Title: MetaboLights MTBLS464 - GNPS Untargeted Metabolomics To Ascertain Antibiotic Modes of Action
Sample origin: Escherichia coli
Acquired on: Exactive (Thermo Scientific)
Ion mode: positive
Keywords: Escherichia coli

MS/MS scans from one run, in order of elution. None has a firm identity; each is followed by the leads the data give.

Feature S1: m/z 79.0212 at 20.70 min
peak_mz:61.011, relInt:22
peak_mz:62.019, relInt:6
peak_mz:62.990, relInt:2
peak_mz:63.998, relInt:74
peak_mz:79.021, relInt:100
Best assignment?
Likely Dimethyl sulfoxide, C[S+](C)[O-] or a close isomer (C2H6OS, [M+H]+). Confidence 0.87.
Possible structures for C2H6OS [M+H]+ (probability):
0.45 Dimethyl sulfoxide, C[S+](C)[O-]
0.55 other
Peak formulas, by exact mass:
79.021 precursor
61.011 C2H5S+ (loss of H2O)

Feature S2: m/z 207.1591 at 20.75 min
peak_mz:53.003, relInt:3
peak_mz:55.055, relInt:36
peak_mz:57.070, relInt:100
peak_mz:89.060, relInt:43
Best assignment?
[M+H]+ of C10H22O4; best candidate, uncertain: Triethylene glycol monobutyl ether, CCCCOCCOCCOCCO. Likely class: Organooxygen compounds. Confidence 0.57.
Possible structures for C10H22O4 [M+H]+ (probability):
0.57 Triethylene glycol monobutyl ether, CCCCOCCOCCOCCO
0.43 other
Peak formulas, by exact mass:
89.060 C4H9O2+ (loss of C6H14O2)
57.070 C4H9+ (loss of C6H14O4)
55.055 C4H7+ (loss of C6H16O4)

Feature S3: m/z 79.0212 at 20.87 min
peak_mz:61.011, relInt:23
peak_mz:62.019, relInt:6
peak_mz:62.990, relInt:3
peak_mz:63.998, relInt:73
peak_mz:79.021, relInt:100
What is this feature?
Likely Dimethyl sulfoxide, C[S+](C)[O-] or a close isomer (C2H6OS, [M+H]+). Confidence 0.78.
Possible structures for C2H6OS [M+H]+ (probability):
0.39 Dimethyl sulfoxide, C[S+](C)[O-]
0.61 other
Peak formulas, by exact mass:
79.021 precursor
62.990 CH3OS+ (loss of CH4)
61.011 C2H5S+ (loss of H2O)

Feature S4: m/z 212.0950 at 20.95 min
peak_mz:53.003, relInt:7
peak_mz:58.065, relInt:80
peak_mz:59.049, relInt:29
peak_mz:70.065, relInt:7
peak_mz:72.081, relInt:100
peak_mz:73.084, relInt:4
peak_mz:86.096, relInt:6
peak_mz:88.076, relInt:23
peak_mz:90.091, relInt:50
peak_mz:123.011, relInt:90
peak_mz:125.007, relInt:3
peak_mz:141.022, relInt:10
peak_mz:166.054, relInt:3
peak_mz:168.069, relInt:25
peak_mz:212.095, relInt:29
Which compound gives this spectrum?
The ion is C7H18NO4S+. Likely class: Organic sulfonic acids and derivatives. Confidence 1.00.
Possible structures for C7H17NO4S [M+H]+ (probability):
0.30 C[N+](C)(CCO)CCCS(=O)(=O)[O-]
0.70 other
Peak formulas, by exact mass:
212.095 precursor
168.069 C5H14NO3S+ (loss of C2H4O)
141.022 C3H9O4S+ (loss of C4H9N)
123.011 C3H7O3S+ (loss of C4H11NO)
90.091 C4H12NO+ (loss of C3H6O3S)
88.076 C4H10NO+ (loss of C3H8O3S)
86.096 C5H12N+ (loss of C2H6O4S)
72.081 C4H10N+ (loss of C3H8O4S)
70.065 C4H8N+ (loss of C3H10O4S)
59.049 C3H7O+ (loss of C4H11NO3S)
58.065 C3H8N+ (loss of C4H10O4S)
53.003 C3HO+ (loss of C4H17NO3S)

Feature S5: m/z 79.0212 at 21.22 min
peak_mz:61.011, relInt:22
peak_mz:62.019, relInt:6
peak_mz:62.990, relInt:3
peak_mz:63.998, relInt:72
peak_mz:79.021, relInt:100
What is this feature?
Likely Dimethyl sulfoxide, C[S+](C)[O-] or a close isomer (C2H6OS, [M+H]+). Confidence 0.78.
Possible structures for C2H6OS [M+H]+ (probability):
0.39 Dimethyl sulfoxide, C[S+](C)[O-]
0.61 other
Peak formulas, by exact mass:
79.021 precursor
61.011 C2H5S+ (loss of H2O)

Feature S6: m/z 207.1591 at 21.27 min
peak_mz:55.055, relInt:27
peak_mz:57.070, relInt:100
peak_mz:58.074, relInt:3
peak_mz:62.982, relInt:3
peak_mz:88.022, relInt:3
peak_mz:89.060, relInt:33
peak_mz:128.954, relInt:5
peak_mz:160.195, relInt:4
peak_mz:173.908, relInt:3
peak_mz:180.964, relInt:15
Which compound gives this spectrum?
[M+H]+ of C10H22O4; best candidate, uncertain: Triethylene glycol monobutyl ether, CCCCOCCOCCOCCO. Likely class: Organooxygen compounds. Confidence 0.56.
Possible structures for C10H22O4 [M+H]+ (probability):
0.56 Triethylene glycol monobutyl ether, CCCCOCCOCCOCCO
0.44 other
Peak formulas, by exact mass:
89.060 C4H9O2+ (loss of C6H14O2)
57.070 C4H9+ (loss of C6H14O4)
55.055 C4H7+ (loss of C6H16O4)

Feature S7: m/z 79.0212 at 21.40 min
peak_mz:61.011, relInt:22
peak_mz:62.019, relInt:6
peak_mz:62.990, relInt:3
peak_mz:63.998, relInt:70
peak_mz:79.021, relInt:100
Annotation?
Likely Dimethyl sulfoxide, C[S+](C)[O-] or a close isomer (C2H6OS, [M+H]+). Confidence 0.87.
Possible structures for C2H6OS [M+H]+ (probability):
0.45 Dimethyl sulfoxide, C[S+](C)[O-]
0.55 other
Peak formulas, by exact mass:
79.021 precursor
62.990 CH3OS+ (loss of CH4)
61.011 C2H5S+ (loss of H2O)

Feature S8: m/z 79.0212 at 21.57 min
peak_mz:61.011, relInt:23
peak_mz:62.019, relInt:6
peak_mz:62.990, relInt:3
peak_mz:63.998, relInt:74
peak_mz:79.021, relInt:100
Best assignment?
Likely Dimethyl sulfoxide, C[S+](C)[O-] or a close isomer (C2H6OS, [M+H]+). Confidence 0.87.
Possible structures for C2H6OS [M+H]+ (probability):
0.45 Dimethyl sulfoxide, C[S+](C)[O-]
0.55 other
Peak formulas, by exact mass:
79.021 precursor
61.011 C2H5S+ (loss of H2O)

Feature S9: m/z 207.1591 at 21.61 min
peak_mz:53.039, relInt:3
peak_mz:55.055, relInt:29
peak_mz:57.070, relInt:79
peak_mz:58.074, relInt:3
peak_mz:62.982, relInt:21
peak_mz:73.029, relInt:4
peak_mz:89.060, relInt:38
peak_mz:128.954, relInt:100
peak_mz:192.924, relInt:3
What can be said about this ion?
The ion is C10H23O4+. Likely class: Organooxygen compounds. Confidence 1.00.
Peak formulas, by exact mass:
89.060 C4H9O2+ (loss of C6H14O2)
73.029 C3H5O2+ (loss of C7H18O2)
57.070 C4H9+ (loss of C6H14O4)
55.055 C4H7+ (loss of C6H16O4)

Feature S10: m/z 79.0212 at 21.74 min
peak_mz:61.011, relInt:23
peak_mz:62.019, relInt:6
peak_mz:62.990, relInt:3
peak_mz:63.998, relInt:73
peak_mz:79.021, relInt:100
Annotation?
Likely Dimethyl sulfoxide, C[S+](C)[O-] or a close isomer (C2H6OS, [M+H]+). Confidence 0.87.
Possible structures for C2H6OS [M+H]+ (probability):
0.45 Dimethyl sulfoxide, C[S+](C)[O-]
0.55 other
Peak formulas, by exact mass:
79.021 precursor
61.011 C2H5S+ (loss of H2O)

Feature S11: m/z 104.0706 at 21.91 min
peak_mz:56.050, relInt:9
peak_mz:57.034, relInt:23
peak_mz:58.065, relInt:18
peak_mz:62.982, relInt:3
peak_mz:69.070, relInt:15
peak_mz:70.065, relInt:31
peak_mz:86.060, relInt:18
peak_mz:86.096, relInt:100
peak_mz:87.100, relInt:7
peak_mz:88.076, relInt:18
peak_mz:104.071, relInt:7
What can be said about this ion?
Likely formula C4H9NO2 ([M+H]+, ion C4H10NO2+).

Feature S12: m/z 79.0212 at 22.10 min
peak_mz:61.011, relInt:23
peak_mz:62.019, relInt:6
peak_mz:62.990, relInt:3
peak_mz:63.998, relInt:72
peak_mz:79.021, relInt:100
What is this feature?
Likely Dimethyl sulfoxide, C[S+](C)[O-] or a close isomer (C2H6OS, [M+H]+). Confidence 0.87.
Possible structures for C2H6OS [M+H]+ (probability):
0.45 Dimethyl sulfoxide, C[S+](C)[O-]
0.55 other
Peak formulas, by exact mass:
79.021 precursor
62.990 CH3OS+ (loss of CH4)
61.011 C2H5S+ (loss of H2O)

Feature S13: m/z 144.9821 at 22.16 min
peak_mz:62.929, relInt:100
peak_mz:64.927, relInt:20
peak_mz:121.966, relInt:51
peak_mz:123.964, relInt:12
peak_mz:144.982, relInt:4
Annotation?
Reads as inorganic or metal-containing ion. Confidence 0.80.

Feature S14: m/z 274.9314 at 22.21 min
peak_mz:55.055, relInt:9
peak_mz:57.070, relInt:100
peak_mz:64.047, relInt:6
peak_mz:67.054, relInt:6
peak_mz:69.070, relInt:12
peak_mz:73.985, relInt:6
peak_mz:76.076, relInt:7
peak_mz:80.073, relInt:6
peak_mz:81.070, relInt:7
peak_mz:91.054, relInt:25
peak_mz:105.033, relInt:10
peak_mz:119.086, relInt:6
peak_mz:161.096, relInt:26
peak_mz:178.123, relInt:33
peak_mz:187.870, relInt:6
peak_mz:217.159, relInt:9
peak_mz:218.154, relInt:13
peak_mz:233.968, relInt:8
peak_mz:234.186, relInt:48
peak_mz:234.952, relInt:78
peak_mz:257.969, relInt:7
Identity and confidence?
Low-mass fragments fit 69.070 C5H9+, 67.054 C5H7+, 57.070 C4H9+, 55.055 C4H7+.

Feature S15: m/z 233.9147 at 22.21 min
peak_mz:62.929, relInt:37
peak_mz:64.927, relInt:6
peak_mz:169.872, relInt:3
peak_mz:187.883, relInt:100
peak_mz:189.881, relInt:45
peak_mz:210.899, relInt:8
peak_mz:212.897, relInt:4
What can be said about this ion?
Reads as inorganic or metal-containing ion. Confidence 0.80.

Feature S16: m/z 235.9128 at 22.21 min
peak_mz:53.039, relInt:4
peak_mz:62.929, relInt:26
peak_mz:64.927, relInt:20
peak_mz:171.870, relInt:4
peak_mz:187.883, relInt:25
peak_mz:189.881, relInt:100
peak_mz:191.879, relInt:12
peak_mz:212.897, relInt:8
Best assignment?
Reads as inorganic or metal-containing ion. Confidence 0.80.

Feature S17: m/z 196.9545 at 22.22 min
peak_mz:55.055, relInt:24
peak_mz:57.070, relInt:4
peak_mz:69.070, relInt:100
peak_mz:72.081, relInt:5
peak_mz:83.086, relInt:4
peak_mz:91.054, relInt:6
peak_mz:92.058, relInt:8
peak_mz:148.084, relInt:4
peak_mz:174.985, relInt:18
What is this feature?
No annotation.

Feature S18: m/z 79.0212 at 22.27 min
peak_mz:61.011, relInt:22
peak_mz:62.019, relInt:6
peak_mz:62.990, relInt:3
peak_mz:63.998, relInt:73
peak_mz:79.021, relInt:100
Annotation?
Likely Dimethyl sulfoxide, C[S+](C)[O-] or a close isomer (C2H6OS, [M+H]+). Confidence 0.87.
Possible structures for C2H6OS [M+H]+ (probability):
0.45 Dimethyl sulfoxide, C[S+](C)[O-]
0.55 other
Peak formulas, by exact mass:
79.021 precursor
61.011 C2H5S+ (loss of H2O)

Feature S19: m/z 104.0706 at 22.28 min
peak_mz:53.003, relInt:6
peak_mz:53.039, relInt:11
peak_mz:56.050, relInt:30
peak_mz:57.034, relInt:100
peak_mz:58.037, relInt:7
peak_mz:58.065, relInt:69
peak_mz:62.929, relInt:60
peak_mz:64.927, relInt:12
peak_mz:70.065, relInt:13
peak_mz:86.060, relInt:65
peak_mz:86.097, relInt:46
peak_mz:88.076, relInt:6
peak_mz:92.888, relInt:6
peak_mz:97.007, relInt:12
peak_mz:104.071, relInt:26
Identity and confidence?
Likely 3-aminoisobutanoic acid, CC(CN)C(=O)O or a close isomer (C4H9NO2, [M+H]+). Likely class: Carboxylic acids and derivatives. Confidence 0.79.
Possible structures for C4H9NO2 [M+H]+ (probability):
0.45 3-aminoisobutanoic acid, CC(CN)C(=O)O
0.55 other
Peak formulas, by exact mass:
104.071 precursor
86.060 C4H8NO+ (loss of H2O)
58.065 C3H8N+ (loss of CH2O2)
57.034 C3H5O+ (loss of CH5NO)
56.050 C3H6N+ (loss of CH4O2)
53.003 C3HO+ (loss of CH9NO)
